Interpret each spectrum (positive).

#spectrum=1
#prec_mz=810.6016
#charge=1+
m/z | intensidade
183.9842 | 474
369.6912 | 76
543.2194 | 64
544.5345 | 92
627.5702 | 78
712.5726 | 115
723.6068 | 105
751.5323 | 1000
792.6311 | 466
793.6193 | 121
Ion formula probably C46H85NO8P+. Retention 39.7 min.

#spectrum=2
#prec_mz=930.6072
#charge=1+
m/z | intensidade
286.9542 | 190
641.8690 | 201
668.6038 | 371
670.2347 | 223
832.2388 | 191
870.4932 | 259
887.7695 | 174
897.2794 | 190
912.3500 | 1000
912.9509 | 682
Ion formula probably C49H89NO13P+. Retention 46.2 min.

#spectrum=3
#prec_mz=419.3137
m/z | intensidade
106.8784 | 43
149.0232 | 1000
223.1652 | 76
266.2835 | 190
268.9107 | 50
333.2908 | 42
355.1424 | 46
Ion formula probably C24H44NaO4+. Retention 53.1 min.

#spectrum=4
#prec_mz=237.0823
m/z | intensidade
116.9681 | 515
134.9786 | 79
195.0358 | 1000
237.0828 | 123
Probably not a sample metabolite as such: calcium adduct ion, CaC8H21O3S+. Confidence 0.93. Retention 53.0 min.

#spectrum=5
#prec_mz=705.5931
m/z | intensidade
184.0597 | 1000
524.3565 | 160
Ion formula probably C39H82N2O6P+. This scan alone may not settle the call. Retention 51.3 min.

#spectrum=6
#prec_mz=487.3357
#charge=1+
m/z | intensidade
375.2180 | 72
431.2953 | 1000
The ion is C30H48O3P+. This scan alone may not settle the call. Some main peaks are unassigned, so the spectrum may be mixed. Retention 37.1 min.

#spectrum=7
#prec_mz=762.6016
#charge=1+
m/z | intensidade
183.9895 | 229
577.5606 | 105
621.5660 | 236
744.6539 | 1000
Ion formula probably C42H85NO8P+. Some main peaks are unassigned, so the spectrum may be mixed. Retention 42.6 min.

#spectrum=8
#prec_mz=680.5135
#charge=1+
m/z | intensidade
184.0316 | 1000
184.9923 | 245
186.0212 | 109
Ion formula probably C36H73NO8P+. What was isolated is the M+2 isotope of that ion. Confidence 0.56. Retention 42.8 min.

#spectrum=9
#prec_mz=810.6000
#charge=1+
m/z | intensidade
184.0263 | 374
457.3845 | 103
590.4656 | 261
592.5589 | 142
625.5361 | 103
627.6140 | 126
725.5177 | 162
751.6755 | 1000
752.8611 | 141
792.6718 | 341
Ion formula probably C46H85NO8P+. Retention 41.6 min.

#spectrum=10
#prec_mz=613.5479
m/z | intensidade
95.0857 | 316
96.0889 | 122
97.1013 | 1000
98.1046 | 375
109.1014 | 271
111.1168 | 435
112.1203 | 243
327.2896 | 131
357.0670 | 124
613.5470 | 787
Small ions: 111.1168 C8H15+, 109.1014 C8H13+, 97.1013 C7H13+, 95.0857 C7H11+. Retention 44.5 min.

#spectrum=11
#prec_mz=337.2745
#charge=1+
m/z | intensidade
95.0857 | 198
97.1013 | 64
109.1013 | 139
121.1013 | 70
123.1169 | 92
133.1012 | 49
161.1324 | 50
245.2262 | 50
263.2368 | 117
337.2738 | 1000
Likely the lipid MG 18:2 (C21H38O4, [M+H-H2O]+). Confidence 0.72. Retention 60.6 min.
Peak assignments: m/z 337.2738 precursor; m/z 263.2368 C18H31O+ loss of C3H6O2; m/z 245.2262 C18H29+ loss of C3H8O3; m/z 161.1324 C12H17+; m/z 133.1012 C10H13+; m/z 123.1169 C9H15+; m/z 121.1013 C9H13+; m/z 109.1013 C8H13+; m/z 97.1013 C7H13+; m/z 95.0857 C7H11+

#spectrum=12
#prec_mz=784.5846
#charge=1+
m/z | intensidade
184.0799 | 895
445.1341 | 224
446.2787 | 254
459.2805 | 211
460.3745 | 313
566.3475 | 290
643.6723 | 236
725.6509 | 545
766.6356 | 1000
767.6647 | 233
Ion formula probably C44H83NO8P+. Some main peaks are unassigned, so the spectrum may be mixed. Retention 40.6 min.

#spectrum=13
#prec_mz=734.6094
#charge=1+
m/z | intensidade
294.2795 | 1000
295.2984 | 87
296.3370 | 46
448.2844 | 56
Tentative formulas, best first: C48H80NO4+, score 0.45. Retention 57.0 min.

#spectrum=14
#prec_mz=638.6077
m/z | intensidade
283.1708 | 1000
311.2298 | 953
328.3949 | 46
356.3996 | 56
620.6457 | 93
Ion formula probably C40H80NO4+. Retention 61.4 min.

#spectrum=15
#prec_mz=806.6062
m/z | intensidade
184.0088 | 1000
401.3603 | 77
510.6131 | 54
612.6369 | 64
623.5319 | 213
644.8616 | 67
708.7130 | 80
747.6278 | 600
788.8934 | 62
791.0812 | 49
Ion formula probably C47H85NO7P+. Retention 54.6 min.

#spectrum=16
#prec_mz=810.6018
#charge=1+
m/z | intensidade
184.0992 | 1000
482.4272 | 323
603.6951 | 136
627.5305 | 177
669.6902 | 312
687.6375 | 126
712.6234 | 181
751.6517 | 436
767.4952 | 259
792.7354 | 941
Ion formula probably C46H85NO8P+. Some main peaks are unassigned, so the spectrum may be mixed. Retention 47.8 min.

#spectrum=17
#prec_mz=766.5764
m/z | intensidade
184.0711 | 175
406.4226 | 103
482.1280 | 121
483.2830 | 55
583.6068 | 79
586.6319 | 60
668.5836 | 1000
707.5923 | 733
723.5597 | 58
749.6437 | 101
Ion formula probably C44H81NO7P+. Retention 58.6 min.

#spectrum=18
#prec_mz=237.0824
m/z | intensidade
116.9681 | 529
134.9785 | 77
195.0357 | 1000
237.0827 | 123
Probably not a sample metabolite as such: calcium adduct ion, CaC8H21O3S+. Confidence 0.93. Retention 51.0 min.

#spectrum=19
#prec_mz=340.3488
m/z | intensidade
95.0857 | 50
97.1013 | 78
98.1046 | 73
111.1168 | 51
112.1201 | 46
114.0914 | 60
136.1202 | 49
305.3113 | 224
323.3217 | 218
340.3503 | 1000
Losses from the precursor: NH3 to 323.3217, H2O + NH3 to 305.3113. Small ions: 114.0914 C6H12NO+, 111.1168 C8H15+, 97.1013 C7H13+, 95.0857 C7H11+. Retention 34.5 min.

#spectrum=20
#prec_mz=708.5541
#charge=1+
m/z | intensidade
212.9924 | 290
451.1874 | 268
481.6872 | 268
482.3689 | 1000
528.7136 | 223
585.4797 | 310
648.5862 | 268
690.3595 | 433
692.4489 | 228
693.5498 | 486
Ion formula probably C38H79NO8P+. Retention 39.6 min.

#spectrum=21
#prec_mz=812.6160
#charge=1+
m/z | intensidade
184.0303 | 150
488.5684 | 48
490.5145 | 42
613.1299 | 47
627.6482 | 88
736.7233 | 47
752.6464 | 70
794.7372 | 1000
Ion formula probably C46H87NO8P+. Some main peaks are unassigned, so the spectrum may be mixed. Retention 47.0 min.

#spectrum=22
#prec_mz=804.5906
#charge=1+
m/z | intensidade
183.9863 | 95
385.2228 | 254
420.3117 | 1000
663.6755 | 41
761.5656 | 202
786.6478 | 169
The ion is C47H83NO7P+. Likely class: Glycerophospholipids. This scan alone may not settle the call. Confidence 0.96. Retention 59.3 min.
Peak assignments: m/z 420.3117 C25H42NO4+

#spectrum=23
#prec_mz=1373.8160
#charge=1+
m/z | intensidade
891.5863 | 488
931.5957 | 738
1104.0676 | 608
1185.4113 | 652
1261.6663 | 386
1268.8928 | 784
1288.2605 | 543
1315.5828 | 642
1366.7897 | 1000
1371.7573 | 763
The ion is C66H121N2O27+. This ion alone may not settle the call. Retention 43.6 min.

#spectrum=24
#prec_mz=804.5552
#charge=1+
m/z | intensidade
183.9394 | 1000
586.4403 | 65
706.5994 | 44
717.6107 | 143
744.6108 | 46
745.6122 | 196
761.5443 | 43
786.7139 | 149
Ion formula probably C46H79NO8P+. Confidence 0.56. Retention 45.1 min.
Peak assignments: m/z 586.4403 C36H61NO3P+

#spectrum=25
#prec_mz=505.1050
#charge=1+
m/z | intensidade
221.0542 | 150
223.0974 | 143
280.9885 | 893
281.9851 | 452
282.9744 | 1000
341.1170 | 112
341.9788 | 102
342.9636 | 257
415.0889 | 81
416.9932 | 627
Likely siloxane background ion. This scan alone may not settle the call. Confidence 0.93. Retention 53.9 min.

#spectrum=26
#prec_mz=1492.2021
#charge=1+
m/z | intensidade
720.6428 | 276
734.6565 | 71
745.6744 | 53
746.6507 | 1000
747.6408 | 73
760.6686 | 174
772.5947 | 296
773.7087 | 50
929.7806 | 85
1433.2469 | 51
Ion formula probably C84H169N2O14P2+. This ion alone may not settle the call. Some main peaks are unassigned, so the spectrum may be mixed. Retention 58.5 min.

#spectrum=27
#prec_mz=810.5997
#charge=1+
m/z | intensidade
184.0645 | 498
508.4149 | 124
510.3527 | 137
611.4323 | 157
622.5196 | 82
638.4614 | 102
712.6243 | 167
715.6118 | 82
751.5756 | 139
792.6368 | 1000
Ion formula probably C46H85NO8P+. Retention 46.5 min.

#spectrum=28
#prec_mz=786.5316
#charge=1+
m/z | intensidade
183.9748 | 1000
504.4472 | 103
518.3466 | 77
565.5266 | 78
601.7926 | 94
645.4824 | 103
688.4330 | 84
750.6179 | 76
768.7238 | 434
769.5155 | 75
Ion formula probably C42H77NO10P+. This scan alone may not settle the call. Some main peaks are unassigned, so the spectrum may be mixed. Retention 45.1 min.

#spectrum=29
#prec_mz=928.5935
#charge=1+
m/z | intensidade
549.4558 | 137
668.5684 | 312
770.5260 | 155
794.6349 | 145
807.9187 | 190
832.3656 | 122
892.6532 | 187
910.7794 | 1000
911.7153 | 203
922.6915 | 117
Ion formula probably C49H87NO13P+. This scan alone may not settle the call. Some main peaks are unassigned, so the spectrum may be mixed. Retention 45.5 min.

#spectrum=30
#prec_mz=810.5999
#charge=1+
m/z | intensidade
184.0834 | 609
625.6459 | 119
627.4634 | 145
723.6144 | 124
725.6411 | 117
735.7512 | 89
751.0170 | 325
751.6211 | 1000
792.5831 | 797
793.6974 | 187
Ion formula probably C46H85NO8P+. Retention 43.1 min.

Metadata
Source: Homo sapiens
MS platform: LTQ Orbitrap Velos
Preparation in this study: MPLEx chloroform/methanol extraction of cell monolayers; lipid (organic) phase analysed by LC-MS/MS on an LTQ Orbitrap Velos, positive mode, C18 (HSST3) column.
This injection: time: 7 h; treatment: mock infection; method: lipidomics LC-MS/MS, positive mode, C18 column, LTQ Orbitrap Velos; material: cultured lung cells, lipid extract; extract: MPLEx chloroform/methanol, organic phase (lipids); strain: Calu-3
Data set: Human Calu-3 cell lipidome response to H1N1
Keywords: omics, lipidomics, H7N9
Accession: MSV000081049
